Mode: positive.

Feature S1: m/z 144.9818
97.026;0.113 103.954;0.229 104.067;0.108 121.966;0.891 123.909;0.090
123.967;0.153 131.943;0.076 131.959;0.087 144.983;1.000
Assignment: Reads as inorganic or metal-containing ion. Retention 7.4 min.

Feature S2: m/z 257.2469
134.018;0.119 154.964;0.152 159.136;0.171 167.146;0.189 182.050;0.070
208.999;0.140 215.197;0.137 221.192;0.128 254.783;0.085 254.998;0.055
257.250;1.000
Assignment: Composition C16H33O2+; not identified further. This scan alone may not settle the call. Retention 7.6 min.

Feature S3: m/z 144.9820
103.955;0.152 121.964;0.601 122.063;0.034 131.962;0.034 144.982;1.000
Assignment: Best ion formula, uncertain: C5H2N2NaS+. This scan alone may not settle the call. Retention 7.5 min.

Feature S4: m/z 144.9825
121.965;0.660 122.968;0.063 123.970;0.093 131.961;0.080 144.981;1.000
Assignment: Best ion formula, uncertain: C5H2N2NaS+. This scan alone may not settle the call. Retention 7.6 min.

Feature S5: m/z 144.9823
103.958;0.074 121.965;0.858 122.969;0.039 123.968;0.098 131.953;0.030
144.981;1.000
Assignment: Best ion formula, uncertain: C5H2N2NaS+. This scan alone may not settle the call. Retention 7.5 min.

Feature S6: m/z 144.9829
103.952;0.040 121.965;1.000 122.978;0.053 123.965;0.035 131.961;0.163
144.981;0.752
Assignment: Best ion formula, uncertain: C5H2N2NaS+. This scan alone may not settle the call. Some main peaks are unassigned, so the spectrum may be mixed. Retention 7.5 min.

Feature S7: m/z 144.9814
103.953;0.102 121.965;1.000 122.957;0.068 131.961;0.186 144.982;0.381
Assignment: Reads as inorganic or metal-containing ion. Retention 7.6 min.

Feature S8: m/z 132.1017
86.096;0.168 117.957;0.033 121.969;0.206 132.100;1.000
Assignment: Mass differences fit CH2O2 to 86.096. Likely formula C6H13NO2 ([M+H]+, ion C6H14NO2+). Retention 7.4 min.

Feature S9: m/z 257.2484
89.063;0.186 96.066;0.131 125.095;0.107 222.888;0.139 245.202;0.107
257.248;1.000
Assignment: Composition C16H33O2+; not identified further. This scan alone may not settle the call. Retention 7.6 min.

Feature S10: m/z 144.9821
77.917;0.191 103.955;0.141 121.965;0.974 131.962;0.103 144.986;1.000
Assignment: Likely chromium adduct ion: CrC2H7NO3+. Retention 7.5 min.

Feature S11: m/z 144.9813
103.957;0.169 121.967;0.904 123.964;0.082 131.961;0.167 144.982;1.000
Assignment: Reads as inorganic or metal-containing ion. Retention 7.4 min.

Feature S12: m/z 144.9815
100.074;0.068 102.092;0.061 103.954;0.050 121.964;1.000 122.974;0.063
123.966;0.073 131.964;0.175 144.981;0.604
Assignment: Reads as inorganic or metal-containing ion. Retention 7.4 min.

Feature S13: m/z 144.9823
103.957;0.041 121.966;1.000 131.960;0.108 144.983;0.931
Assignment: Best ion formula, uncertain: C5H2N2NaS+. This scan alone may not settle the call. Some main peaks are unassigned, so the spectrum may be mixed. Retention 7.5 min.

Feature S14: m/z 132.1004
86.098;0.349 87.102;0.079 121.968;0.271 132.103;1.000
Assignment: Composition C6H14NO2+; not identified further. This scan alone may not settle the call. Retention 7.4 min.

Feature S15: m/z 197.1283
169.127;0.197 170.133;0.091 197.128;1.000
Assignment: Best ion formula, uncertain: C10H17N2O2+. This scan alone may not settle the call. Retention 7.3 min.

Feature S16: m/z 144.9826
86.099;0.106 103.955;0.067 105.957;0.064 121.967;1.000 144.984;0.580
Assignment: Best ion formula, uncertain: C5H2N2NaS+. This scan alone may not settle the call. Some main peaks are unassigned, so the spectrum may be mixed. Retention 7.2 min.

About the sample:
Species: Staphylococcus epidermidis
Acquired on: maXis
This injection: material: bacterial culture supernatant extract; extract: methanol; medium: Tryptic Soy Broth; setting: healthy human skin isolate
Title: Staphylococcus healthy skin isolates
MassIVE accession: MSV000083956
